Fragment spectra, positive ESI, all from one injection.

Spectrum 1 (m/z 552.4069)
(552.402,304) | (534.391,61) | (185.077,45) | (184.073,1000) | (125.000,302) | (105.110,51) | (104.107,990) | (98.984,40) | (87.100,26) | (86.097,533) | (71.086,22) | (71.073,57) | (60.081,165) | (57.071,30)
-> C28H59NO7P+; most likely C28H58NO7P as [M+H]+. No structure assigned. Class: Glycerophospholipids. Estimated probability 0.97. Retention 3.2 min.
Peak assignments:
60.081 = C3H10N+
86.097 = C5H12N+
98.984 = H4O4P+
104.107 = C5H14NO+
125.000 = C2H6O4P+
184.073 = C5H15NO4P+
534.391 = C28H57NO6P+ (loss of H2O)
552.402 = C28H59NO7P+ precursor

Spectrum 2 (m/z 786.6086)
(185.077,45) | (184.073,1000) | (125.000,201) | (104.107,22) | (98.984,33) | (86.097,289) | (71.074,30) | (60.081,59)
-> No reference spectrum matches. Formula: undetermined. Small ions: 86.097 C5H12N+, 60.081 C3H10N+. Retention 3.2 min.

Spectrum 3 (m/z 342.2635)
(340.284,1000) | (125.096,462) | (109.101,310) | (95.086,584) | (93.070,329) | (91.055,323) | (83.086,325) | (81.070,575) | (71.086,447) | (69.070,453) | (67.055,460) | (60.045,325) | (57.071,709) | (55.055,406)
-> Tentative composition C19H36NO4+. Estimated probability 0.80. Retention 3.1 min.
Peak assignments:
55.055 = C4H7+
57.071 = C4H9+
60.045 = C2H6NO+
67.055 = C5H7+
69.070 = C5H9+
71.086 = C5H11+
81.070 = C6H9+
83.086 = C6H11+
91.055 = C7H7+
93.070 = C7H9+
95.086 = C7H11+
109.101 = C8H13+
125.096 = C8H13O+

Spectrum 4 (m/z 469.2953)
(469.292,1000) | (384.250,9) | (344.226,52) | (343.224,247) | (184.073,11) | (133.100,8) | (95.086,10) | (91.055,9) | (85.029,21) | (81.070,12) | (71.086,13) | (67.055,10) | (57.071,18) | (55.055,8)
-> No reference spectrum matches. Formula: undetermined. Small ions: 85.029 C4H5O2+, 71.086 C5H11+, 57.071 C4H9+. Retention 3.2 min.

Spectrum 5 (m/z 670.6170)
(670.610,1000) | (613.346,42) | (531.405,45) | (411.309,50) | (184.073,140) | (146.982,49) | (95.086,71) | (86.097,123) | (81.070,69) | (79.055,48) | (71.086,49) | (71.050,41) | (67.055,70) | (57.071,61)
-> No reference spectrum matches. Formula: undetermined. Small ions: 95.086 C7H11+, 86.097 C5H12N+, 81.070 C6H9+, 79.055 C6H7+, 71.086 C5H11+, 71.050 C4H7O+, 67.055 C5H7+, 57.071 C4H9+. Retention 3.3 min.

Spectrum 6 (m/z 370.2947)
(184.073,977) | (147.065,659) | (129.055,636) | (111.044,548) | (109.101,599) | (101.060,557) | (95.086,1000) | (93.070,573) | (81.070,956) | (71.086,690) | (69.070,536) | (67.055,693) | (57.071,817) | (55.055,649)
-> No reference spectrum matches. Formula: undetermined. Small ions: 109.101 C8H13+, 95.086 C7H11+, 93.070 C7H9+, 81.070 C6H9+, 71.086 C5H11+, 69.070 C5H9+, 67.055 C5H7+, 57.071 C4H9+, 55.055 C4H7+. Retention 3.1 min.

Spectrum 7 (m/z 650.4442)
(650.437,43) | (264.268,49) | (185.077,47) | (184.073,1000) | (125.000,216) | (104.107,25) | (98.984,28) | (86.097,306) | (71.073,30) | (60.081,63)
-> Tentative composition C33H65NO9P+. Class: Glycerophospholipids. Estimated probability 0.80. Retention 3.1 min.
Peak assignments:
60.081 = C3H10N+
86.097 = C5H12N+
125.000 = C2H6O4P+
184.073 = C5H15NO4P+
264.268 = C18H34N+
650.437 = C33H65NO9P+ precursor

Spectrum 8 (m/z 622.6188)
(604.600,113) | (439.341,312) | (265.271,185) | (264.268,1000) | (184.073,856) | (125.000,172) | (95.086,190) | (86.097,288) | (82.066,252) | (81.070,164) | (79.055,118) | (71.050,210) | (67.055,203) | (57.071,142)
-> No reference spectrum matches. Formula: undetermined. Small ions: 95.086 C7H11+, 86.097 C5H12N+, 82.066 C5H8N+, 81.070 C6H9+, 79.055 C6H7+, 71.050 C4H7O+, 67.055 C5H7+, 57.071 C4H9+. Retention 3.2 min.

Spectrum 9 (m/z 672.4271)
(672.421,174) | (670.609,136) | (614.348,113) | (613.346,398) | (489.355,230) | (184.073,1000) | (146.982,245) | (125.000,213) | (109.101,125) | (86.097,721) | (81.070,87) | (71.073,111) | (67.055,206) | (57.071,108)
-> Tentative composition C35H63NO9P+. This scan alone may not settle the call. Estimated probability 0.67. Retention 3.1 min.
Peak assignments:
57.071 = C4H9+
67.055 = C5H7+
81.070 = C6H9+
86.097 = C5H12N+
109.101 = C8H13+
125.000 = C2H6O4P+
184.073 = C5H15NO4P+
672.421 = C35H63NO9P+ precursor

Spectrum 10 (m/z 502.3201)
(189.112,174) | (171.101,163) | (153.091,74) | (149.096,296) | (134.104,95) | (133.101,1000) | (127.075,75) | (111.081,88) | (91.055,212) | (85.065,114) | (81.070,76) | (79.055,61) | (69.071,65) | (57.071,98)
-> Likely CCCc1ccc(C2OC(C(O)CO)C3OC(c4ccc(CCC)cc4)OC(CCC)C3O2)cc1 (C29H40O6, [M+NH4]+). Class: Benzene and substituted derivatives. Estimated probability 0.81. Retention 3.2 min.
Peak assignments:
57.071 = C4H9+
69.071 = C5H9+
79.055 = C6H7+
81.070 = C6H9+
85.065 = C5H9O+
91.055 = C7H7+ benzyl/tropylium
111.081 = C7H11O+
127.075 = C7H11O2+
133.101 = C10H13+
149.096 = C10H13O+
153.091 = C9H13O2+
171.101 = C9H15O3+
189.112 = C9H17O4+
Chance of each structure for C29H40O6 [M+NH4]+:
CCCc1ccc(C2OC(C(O)CO)C3OC(c4ccc(CCC)cc4)OC(CCC)C3O2)cc1, p=81%
other, p=19%

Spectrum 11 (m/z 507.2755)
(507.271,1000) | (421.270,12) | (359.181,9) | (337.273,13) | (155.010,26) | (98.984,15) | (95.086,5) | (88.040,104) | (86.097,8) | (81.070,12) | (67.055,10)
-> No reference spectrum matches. Formula: undetermined. Small ions: 95.086 C7H11+, 88.040 C3H6NO2+, 86.097 C5H12N+, 81.070 C6H9+, 67.055 C5H7+. Retention 3.2 min.

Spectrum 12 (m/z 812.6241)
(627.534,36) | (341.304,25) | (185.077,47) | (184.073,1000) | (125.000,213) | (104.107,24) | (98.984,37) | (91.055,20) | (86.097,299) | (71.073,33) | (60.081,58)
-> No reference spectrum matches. Formula: undetermined. Small ions: 86.097 C5H12N+, 60.081 C3H10N+. Retention 3.1 min.

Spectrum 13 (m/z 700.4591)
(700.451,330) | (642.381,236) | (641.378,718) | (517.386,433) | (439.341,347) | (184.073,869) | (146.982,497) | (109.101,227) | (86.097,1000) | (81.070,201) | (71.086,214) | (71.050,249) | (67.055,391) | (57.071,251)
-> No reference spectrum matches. Formula: undetermined. Small ions: 109.101 C8H13+, 86.097 C5H12N+, 81.070 C6H9+, 71.086 C5H11+, 71.050 C4H7O+, 67.055 C5H7+, 57.071 C4H9+. Retention 3.3 min.

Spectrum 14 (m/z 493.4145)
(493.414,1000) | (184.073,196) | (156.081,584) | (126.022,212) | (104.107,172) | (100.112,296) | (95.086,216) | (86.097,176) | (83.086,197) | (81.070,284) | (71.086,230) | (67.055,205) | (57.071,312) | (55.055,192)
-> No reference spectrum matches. Formula candidates: C33H53N2O+ 0.44. Small ions: 156.081 C11H10N+, 104.107 C5H14NO+, 100.112 C6H14N+, 95.086 C7H11+, 86.097 C5H12N+, 83.086 C6H11+, 81.070 C6H9+, 71.086 C5H11+, 67.055 C5H7+, 57.071 C4H9+, 55.055 C4H7+. Possible markers: 104.107 (choline). Retention 3.1 min.

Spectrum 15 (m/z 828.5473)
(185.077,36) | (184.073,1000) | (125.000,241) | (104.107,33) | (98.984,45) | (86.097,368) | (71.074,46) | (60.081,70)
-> Probably PC 40:9, C48H78NO8P, as [M+H]+. Estimated probability 0.87. Retention 3.3 min.
Peak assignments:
60.081 = C3H10N+
86.097 = C5H12N+
98.984 = H4O4P+
125.000 = C2H6O4P+
184.073 = C5H15NO4P+

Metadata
Mass spectrometer: Q Exactive Plus
Run type: pooled QC
Method: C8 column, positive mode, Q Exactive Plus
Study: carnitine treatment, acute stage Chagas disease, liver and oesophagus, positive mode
